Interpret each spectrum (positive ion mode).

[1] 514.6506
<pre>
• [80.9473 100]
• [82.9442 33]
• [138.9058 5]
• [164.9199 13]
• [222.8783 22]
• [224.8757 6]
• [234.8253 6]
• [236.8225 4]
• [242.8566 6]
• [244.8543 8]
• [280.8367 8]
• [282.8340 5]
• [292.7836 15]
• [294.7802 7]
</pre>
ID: Likely inorganic or metal-containing ion. Retention time: 0.8 min.

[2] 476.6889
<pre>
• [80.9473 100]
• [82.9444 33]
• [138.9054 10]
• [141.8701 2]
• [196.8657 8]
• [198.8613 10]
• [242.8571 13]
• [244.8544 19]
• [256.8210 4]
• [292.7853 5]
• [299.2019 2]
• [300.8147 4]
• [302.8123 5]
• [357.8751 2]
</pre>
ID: Likely inorganic or metal-containing ion. Retention time: 0.8 min.

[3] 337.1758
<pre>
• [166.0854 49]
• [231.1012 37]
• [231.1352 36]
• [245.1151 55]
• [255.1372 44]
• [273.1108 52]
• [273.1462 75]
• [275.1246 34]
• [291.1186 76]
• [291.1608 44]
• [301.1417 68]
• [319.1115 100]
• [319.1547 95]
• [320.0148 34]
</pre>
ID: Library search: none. No formula scored well. Fragments with one fitting formula: 166.0854 C9H12NO2+. Retention time: 4.4 min.

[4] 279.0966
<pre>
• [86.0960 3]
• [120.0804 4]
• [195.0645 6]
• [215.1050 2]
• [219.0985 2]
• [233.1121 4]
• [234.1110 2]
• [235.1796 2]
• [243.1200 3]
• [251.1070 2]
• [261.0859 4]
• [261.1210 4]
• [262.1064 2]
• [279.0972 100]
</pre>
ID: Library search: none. No formula scored well. Mass differences fit H2O to 261.0859, HCl to 243.1200. Fragments with one fitting formula: 120.0804 C8H10N+, 86.0960 C5H12N+. Commonly read as 120.0804 (phenylalanine immonium), 86.0960 (leucine or isoleucine immonium), though other structures fit. Retention time: 3.7 min.

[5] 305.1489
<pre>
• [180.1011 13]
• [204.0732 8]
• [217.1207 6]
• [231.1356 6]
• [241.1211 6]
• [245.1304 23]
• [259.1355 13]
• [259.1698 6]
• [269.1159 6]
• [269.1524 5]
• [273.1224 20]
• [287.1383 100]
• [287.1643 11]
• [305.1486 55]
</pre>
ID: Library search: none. Ranked ion formulas (unconfirmed): C16H21N2O4+ 0.95. Top candidate: [M+H]+ of C16H20N2O4. If C16H21N2O4+: main product ions: 287.1383 C16H19N2O3+, 273.1224 C15H17N2O3+, 217.1207 C14H17O2+, 180.1011 C10H14NO2+. Mass differences fit H2O to 287.1383, CH4O to 273.1224. Retention time: 4.8 min.

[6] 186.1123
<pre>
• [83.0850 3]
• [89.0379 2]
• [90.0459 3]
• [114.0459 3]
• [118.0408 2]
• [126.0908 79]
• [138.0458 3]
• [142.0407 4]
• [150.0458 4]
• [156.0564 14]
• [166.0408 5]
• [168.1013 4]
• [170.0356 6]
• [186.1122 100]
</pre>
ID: C9H16NO3+; most likely C9H15NO3 as [M+H]+. No structure assigned. Retention time: 3.7 min.
Peak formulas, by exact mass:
- m/z 83.0850 C6H11+
- m/z 126.0908 C7H12NO+
- m/z 168.1013 C9H14NO2+
- m/z 186.1122 C9H16NO3+ precursor

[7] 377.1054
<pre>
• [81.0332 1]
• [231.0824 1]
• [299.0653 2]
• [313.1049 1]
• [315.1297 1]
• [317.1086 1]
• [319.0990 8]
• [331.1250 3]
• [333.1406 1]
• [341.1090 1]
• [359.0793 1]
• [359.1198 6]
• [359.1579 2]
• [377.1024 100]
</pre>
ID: Probably not a sample metabolite as such: iron adduct ion, FeC13H27N3O4S+. Retention time: 2.4 min.

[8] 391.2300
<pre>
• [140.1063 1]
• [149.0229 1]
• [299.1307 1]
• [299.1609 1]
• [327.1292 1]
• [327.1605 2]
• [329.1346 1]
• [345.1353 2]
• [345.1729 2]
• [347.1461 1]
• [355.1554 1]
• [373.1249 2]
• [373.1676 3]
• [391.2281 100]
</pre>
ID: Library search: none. No formula scored well. Fragments with one fitting formula: 140.1063 C8H14NO+. Retention time: 4.4 min.

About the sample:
Source given for the study: environmental samples
Mass spectrometer: LTQ Orbitrap Elite
Material: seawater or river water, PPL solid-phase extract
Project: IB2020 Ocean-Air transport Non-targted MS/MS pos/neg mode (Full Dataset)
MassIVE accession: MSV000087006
